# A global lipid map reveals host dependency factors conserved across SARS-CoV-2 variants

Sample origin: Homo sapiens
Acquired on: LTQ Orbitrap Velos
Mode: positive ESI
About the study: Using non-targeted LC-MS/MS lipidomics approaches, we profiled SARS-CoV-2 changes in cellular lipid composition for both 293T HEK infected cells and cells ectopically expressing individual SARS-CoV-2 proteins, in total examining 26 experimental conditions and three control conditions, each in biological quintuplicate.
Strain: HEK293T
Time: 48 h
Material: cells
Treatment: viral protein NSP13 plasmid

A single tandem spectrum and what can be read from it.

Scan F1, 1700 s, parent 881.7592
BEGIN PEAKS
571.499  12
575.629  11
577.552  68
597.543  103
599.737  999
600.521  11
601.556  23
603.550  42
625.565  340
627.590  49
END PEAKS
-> Ion formula C55H102NaO6+; adduct and structure open. This scan alone may not settle the call.
